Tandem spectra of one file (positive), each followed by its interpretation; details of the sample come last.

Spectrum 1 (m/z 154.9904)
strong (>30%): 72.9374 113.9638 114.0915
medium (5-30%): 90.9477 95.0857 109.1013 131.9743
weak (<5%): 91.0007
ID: Reads as iron adduct ion (FeC4H7N2O+). Elutes at 8.5 min.

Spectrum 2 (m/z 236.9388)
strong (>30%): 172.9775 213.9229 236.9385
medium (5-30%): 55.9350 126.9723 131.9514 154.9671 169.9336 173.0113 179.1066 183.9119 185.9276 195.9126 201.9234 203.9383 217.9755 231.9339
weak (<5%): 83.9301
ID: Reads as inorganic or metal-containing ion. Elutes at 8.6 min.

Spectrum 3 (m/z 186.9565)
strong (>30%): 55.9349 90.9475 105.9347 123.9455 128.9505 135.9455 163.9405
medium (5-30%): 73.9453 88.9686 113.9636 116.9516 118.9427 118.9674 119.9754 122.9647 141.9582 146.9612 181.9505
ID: Reads as inorganic or metal-containing ion. Elutes at 8.6 min.

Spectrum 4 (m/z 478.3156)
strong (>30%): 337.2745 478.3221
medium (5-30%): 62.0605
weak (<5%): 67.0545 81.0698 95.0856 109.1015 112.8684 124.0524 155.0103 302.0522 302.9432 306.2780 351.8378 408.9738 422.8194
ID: Unassigned. Elutes at 8.7 min.

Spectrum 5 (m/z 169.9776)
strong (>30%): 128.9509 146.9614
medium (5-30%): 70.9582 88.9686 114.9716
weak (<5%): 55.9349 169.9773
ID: Reads as inorganic or metal-containing ion. Elutes at 8.7 min.

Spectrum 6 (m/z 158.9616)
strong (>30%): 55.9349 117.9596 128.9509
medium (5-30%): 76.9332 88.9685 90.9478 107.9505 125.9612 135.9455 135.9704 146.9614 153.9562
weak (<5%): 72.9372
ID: Reads as inorganic or metal-containing ion. Elutes at 8.7 min.

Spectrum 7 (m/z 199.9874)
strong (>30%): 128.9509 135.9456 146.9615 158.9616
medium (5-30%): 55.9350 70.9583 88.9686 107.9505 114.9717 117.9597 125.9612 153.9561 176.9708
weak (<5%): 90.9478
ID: Reads as inorganic or metal-containing ion. Elutes at 8.8 min.

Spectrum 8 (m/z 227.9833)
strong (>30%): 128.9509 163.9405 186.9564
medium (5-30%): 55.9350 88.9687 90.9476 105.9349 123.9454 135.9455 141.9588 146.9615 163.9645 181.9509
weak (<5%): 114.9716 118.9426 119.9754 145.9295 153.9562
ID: Reads as inorganic or metal-containing ion. Elutes at 8.8 min.

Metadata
Species: Mus musculus
Mass spectrometer: Q Exactive
Preparation in this study: Microflow LC on a Q Exactive.
Study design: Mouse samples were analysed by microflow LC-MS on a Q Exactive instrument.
Method: microflow LC, Q Exactive
Project: 07192021 samples QE data
Repository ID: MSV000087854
